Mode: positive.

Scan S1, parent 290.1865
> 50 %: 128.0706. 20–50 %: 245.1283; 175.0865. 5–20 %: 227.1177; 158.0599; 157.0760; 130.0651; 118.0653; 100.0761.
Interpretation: Best ion formula, uncertain: C16H24N3O2+. Retention 4.7 min.
Peak assignments: 100.0761 C5H10NO+; 118.0653 C8H8N+; 128.0706 C6H10NO2+; 130.0651 C9H8N+; 157.0760 C10H9N2+; 158.0599 C10H8NO+; 175.0865 C10H11N2O+; 227.1177 C14H15N2O+ loss of C2H9NO; 245.1283 C14H17N2O2+ loss of C2H7N

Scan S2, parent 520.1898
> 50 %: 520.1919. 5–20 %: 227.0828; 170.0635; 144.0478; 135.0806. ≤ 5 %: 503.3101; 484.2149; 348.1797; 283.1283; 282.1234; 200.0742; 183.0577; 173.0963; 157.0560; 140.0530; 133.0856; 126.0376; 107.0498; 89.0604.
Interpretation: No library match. Formula: undetermined. Losses from the precursor: HCl to 484.2149. Fragments with one fitting formula: 135.0806 C9H11O+, 107.0498 C7H7O+, 89.0604 C4H9O2+. Often a marker: 89.0604 (polyethylene glycol unit); isomers are possible. Retention 4.9 min.

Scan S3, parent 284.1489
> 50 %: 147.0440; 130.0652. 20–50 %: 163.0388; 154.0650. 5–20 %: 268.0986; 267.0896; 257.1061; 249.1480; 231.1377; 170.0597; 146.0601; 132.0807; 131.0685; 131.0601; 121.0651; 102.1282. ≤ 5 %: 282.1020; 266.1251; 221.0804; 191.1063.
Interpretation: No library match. Formula candidates: C14H22NO5+ (61% of fragment height). Fragments with one fitting formula: 132.0807 C9H10N+, 131.0601 C8H7N2+, 121.0651 C8H9O+, 102.1282 C6H16N+. Retention 4.6 min.

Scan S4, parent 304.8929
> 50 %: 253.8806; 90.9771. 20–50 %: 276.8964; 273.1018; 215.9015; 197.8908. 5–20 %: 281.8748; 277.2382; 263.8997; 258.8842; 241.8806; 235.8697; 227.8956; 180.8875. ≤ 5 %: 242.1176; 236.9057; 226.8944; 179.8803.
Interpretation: Reads as inorganic or metal-containing ion. Retention 4.8 min.

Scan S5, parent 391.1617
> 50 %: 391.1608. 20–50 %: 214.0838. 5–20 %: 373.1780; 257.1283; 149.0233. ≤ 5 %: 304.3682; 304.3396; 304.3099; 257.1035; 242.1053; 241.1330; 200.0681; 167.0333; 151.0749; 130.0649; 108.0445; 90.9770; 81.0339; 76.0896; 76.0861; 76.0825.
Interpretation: C21H24N2NaO4+; most likely C21H24N2O4 as [M+Na]+. No structure assigned. This ion alone may not settle the call. Retention 4.6 min.
Peak assignments: 81.0339 C5H5O+; 108.0445 C6H6NO+; 130.0649 C9H8N+; 149.0233 C8H5O3+; 151.0749 C9H11O2+; 167.0333 C8H7O4+; 200.0681 C10H11NNaO2+; 214.0838 C11H13NNaO2+; 241.1330 C15H17N2O+; 242.1053 C14H14N2O2+•; 257.1283 C15H17N2O2+; 391.1608 C21H24N2NaO4+ precursor

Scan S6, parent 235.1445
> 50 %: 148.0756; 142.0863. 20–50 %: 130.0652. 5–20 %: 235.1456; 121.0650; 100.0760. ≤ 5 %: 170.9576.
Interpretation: C13H19N2O2+; most likely C13H18N2O2 as [M+H]+. No structure assigned. Retention 4.6 min.
Peak assignments: 100.0760 C5H10NO+; 121.0650 C8H9O+; 130.0652 C9H8N+; 142.0863 C7H12NO2+ loss of C6H7N; 148.0756 C9H10NO+ loss of C4H9NO; 235.1456 C13H19N2O2+ precursor

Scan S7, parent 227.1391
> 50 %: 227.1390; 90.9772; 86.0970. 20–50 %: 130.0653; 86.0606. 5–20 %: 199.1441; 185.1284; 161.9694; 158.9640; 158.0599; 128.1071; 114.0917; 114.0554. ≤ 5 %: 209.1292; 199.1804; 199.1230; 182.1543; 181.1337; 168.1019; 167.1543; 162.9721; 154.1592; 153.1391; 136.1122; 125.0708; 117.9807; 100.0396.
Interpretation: [M+H]+ of C11H18N2O3; a weak lead is cyclo(L-Leu-L-4-Hyp), CC(C)CC1NC(=O)C2CC(O)CN2C1=O or something close to it. Class: Carboxylic acids and derivatives. Retention 4.8 min.
Peak assignments: 86.0606 C4H8NO+; 86.0970 C5H12N+; 100.0396 C4H6NO2+; 114.0554 C5H8NO2+; 114.0917 C6H12NO+; 125.0708 C6H9N2O+; 128.1071 C7H14NO+ loss of C4H5NO2; 130.0653 C9H8N+ loss of C2H11NO3; 136.1122 C9H14N+ loss of C2H5NO3; 153.1391 C9H17N2+ loss of C2H2O3; 168.1019 C9H14NO2+ loss of C2H5NO; 181.1337 C10H17N2O+ loss of CH2O2; 185.1284 C9H17N2O2+ loss of C2H2O; 199.1441 C10H19N2O2+ loss of CO; 209.1292 C11H17N2O2+ loss of H2O; 227.1390 C11H19N2O3+ precursor
Ranked candidates for C11H18N2O3 [M+H]+: cyclo(L-Leu-L-4-Hyp), CC(C)CC1NC(=O)C2CC(O)CN2C1=O: 0.09; CCC(C)C1NC(=O)C2CC(O)CN2C1=O: 0.03; something else: 0.88

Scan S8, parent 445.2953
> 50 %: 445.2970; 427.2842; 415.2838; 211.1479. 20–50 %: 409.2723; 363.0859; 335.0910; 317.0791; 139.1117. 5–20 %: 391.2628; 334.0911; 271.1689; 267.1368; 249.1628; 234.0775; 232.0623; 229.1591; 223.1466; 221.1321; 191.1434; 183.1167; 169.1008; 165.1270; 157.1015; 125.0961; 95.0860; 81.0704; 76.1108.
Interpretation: Best ion formula, uncertain: C27H41O5+. Retention 4.6 min.
Peak assignments: 81.0704 C6H9+; 95.0860 C7H11+; 125.0961 C8H13O+; 139.1117 C9H15O+; 157.1015 C12H13+; 165.1270 C11H17O+; 169.1008 C13H13+; 183.1167 C14H15+; 191.1434 C13H19O+; 211.1479 C16H19+; 221.1321 C17H17+; 229.1591 C16H21O+; 271.1689 C18H23O2+; 391.2628 C27H35O2+ loss of 3 H2O; 409.2723 C27H37O3+ loss of 2 H2O; 415.2838 C26H39O4+ loss of CH2O; 427.2842 C27H39O4+ loss of H2O; 445.2970 C27H41O5+ precursor

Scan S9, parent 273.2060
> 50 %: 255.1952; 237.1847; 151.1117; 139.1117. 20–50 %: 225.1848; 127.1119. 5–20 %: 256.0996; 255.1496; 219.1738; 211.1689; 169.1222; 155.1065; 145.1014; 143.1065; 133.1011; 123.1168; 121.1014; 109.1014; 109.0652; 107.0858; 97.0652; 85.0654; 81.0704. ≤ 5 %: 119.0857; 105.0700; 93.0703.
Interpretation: C15H29O4+; most likely C15H28O4 as [M+H]+. No structure assigned. Retention 4.6 min.
Peak assignments: 81.0704 C6H9+; 85.0654 C5H9O+; 93.0703 C7H9+; 97.0652 C6H9O+; 105.0700 C8H9+; 107.0858 C8H11+; 109.0652 C7H9O+; 109.1014 C8H13+; 119.0857 C9H11+; 121.1014 C9H13+; 123.1168 C9H15+; 127.1119 C8H15O+; 133.1011 C10H13+; 139.1117 C9H15O+; 143.1065 C8H15O2+; 145.1014 C11H13+; 155.1065 C9H15O2+; 169.1222 C10H17O2+; 211.1689 C13H23O2+ loss of C2H6O2; 219.1738 C15H23O+ loss of 3 H2O; 225.1848 C14H25O2+ loss of CH4O2; 237.1847 C15H25O2+ loss of 2 H2O; 255.1952 C15H27O3+ loss of H2O

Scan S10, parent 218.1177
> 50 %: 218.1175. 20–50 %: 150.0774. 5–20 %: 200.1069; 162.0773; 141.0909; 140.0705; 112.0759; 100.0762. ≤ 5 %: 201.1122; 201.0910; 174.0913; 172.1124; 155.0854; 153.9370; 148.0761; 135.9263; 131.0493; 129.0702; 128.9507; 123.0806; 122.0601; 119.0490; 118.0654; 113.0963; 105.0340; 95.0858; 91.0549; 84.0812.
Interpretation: C13H16NO2+; most likely C13H15NO2 as [M+H]+. No structure assigned. Retention 4.6 min.
Peak assignments: 84.0812 C5H10N+; 91.0549 C7H7+; 95.0858 C7H11+; 100.0762 C5H10NO+; 105.0340 C7H5O+; 112.0759 C6H10NO+; 113.0963 C7H13O+; 118.0654 C8H8N+; 119.0490 C8H7O+ loss of C5H9NO; 122.0601 C7H8NO+ loss of C6H8O; 123.0806 C8H11O+ loss of C5H5NO; 129.0702 C10H9+ loss of C3H7NO2; 131.0493 C9H7O+ loss of C4H9NO; 140.0705 C7H10NO2+ loss of C6H6; 141.0909 C8H13O2+ loss of C5H3N; 148.0761 C9H10NO+ loss of C4H6O; 155.0854 C12H11+ loss of CH5NO2; 172.1124 C12H14N+ loss of CH2O2; 174.0913 C11H12NO+ loss of C2H4O; 200.1069 C13H14NO+ loss of H2O; 201.0910 C13H13O2+ loss of NH3; 218.1175 C13H16NO2+ precursor
Ranked candidates for C13H15NO2 [M+H]+: 1-phenacylpiperidin-2-one, O=C(CN1CCCCC1=O)c1ccccc1: 0.35; something else: 0.65

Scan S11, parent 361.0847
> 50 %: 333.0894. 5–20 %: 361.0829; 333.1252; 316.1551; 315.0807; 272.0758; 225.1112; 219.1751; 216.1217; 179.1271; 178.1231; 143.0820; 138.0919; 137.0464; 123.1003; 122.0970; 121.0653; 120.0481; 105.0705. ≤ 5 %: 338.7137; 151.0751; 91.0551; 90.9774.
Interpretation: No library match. Formula candidates: C17H17N2O5S+ (63% of fragment height). Top candidate: [M+H]+ of C17H16N2O5S. Under C17H17N2O5S+: fragment formulas: 333.0894 C16H17N2O4S+, 315.0807 C16H15N2O3S+, 151.0751 C9H11O2+, 143.0820 C6H11N2O2+, 138.0919 C8H12NO+, 122.0970 C8H12N+, 121.0653 C8H9O+, 120.0481 C4H10NOS+, 105.0705 C8H9+, 91.0551 C7H7+. Losses from the precursor: CO to 333.0894. Retention 4.6 min.

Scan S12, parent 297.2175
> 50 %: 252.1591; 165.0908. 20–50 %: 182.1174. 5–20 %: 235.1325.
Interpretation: [M+NH4]+ of C16H25NO3; a weak lead is N-[2-(3,4-dimethoxyphenyl)ethyl]hexanamide, CCCCCC(=O)NCCc1ccc(OC)c(OC)c1 or something close to it. Class: Benzene and substituted derivatives. Retention 4.6 min.
Peak assignments: 165.0908 C10H13O2+; 182.1174 C10H16NO2+; 252.1591 C14H22NO3+ loss of C2H7N
Ranked candidates for C16H25NO3 [M+NH4]+: N-[2-(3,4-dimethoxyphenyl)ethyl]hexanamide, CCCCCC(=O)NCCc1ccc(OC)c(OC)c1: 0.41; N-[2-(3,4-dimethoxyphenyl)ethyl]-4-methylpentanamide, COc1ccc(CCNC(=O)CCC(C)C)cc1OC: 0.05; something else: 0.54

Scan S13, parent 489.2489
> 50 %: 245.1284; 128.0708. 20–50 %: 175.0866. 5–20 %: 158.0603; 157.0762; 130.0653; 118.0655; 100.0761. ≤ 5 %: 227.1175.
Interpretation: The ion at 245.1284 would be the monomer if this is a proton-bound dimer. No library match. Formula: undetermined. Fragments with one fitting formula: 157.0762 C10H9N2+, 130.0653 C9H8N+, 128.0708 C6H10NO2+, 118.0655 C8H8N+, 100.0761 C5H10NO+. Retention 4.7 min.

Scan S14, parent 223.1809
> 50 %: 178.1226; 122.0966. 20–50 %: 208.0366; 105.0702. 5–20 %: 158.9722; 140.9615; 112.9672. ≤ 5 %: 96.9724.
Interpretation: C13H23N2O+; most likely C13H19NO as [M+NH4]+. No structure assigned. Retention 4.6 min.
Peak assignments: 105.0702 C8H9+; 122.0966 C8H12N+; 178.1226 C11H16NO+ loss of C2H7N
Ranked candidates for C13H19NO [M+NH4]+: N-(2-phenylethyl)pentanamide, CCCCC(=O)NCCc1ccccc1: 0.06; 3-methyl-n-(2-phenylethyl)butanamide, CC(C)CC(=O)NCCc1ccccc1: 0.04; something else: 0.90

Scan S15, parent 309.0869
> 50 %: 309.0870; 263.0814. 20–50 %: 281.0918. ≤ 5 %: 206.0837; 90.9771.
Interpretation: Likely Flazin, O=C(O)c1cc2c([nH]c3ccccc32)c(-c2ccc(CO)o2)n1 (C17H12N2O4, [M+H]+). Retention 4.9 min.
Peak assignments: 263.0814 C16H11N2O2+ loss of CH2O2; 281.0918 C16H13N2O3+ loss of CO; 309.0870 C17H13N2O4+ precursor
Ranked candidates for C17H12N2O4 [M+H]+: Flazin, O=C(O)c1cc2c([nH]c3ccccc32)c(-c2ccc(CO)o2)n1: 0.76; something else: 0.24

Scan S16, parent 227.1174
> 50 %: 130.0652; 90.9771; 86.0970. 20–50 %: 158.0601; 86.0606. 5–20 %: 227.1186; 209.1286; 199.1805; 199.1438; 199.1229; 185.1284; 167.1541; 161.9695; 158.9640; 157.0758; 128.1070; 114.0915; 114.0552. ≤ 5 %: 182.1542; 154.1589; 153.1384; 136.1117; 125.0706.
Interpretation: Best ion formula, uncertain: C14H15N2O+. Retention 4.7 min.

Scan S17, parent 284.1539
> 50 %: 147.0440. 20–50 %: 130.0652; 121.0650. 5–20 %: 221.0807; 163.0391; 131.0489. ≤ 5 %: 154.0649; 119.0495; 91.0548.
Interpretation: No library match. Formula: undetermined. Fragments with one fitting formula: 121.0650 C8H9O+. Retention 4.7 min.

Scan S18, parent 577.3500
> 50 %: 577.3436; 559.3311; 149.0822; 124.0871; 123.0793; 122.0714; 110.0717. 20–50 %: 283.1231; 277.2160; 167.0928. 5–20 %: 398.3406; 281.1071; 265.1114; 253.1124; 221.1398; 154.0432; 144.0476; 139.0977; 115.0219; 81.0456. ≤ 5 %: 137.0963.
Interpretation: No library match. Formula: undetermined. Fragments with one fitting formula: 149.0822 C7H9N4+, 139.0977 C6H11N4+, 81.0456 C4H5N2+. Retention 4.9 min.

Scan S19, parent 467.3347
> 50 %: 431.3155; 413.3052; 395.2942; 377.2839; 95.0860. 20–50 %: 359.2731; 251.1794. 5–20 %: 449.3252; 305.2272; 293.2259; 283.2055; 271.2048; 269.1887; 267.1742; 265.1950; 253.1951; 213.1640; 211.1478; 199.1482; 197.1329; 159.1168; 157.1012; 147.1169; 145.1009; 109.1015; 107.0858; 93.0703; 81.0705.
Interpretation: C27H47O6+; most likely C27H46O6 as [M+H]+. No structure assigned. Class: Steroids and steroid derivatives. Retention 4.9 min.
Peak assignments: 81.0705 C6H9+; 93.0703 C7H9+; 95.0860 C7H11+; 107.0858 C8H11+; 109.1015 C8H13+; 145.1009 C11H13+; 147.1169 C11H15+; 157.1012 C12H13+; 159.1168 C12H15+; 197.1329 C15H17+; 199.1482 C15H19+; 211.1478 C16H19+; 213.1640 C16H21+; 251.1794 C19H23+; 253.1951 C19H25+; 377.2839 C27H37O+ loss of H10O5; 395.2942 C27H39O2+ loss of H8O4; 413.3052 C27H41O3+ loss of 3 H2O; 431.3155 C27H43O4+ loss of 2 H2O; 449.3252 C27H45O5+ loss of H2O

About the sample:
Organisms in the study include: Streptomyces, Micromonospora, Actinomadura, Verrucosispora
Instrument: Q Exactive
Preparation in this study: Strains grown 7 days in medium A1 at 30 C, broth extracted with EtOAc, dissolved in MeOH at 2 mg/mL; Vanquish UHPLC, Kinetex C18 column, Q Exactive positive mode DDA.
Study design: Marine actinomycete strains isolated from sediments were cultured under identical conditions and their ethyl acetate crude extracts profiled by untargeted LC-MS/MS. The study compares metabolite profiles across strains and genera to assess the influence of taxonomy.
Strain: PTE-027
Extract: ethyl acetate
Method: Q Exactive, C18, positive mode
Medium: medium A1
Material: bacterial culture crude extract
Time: 7 days
Title: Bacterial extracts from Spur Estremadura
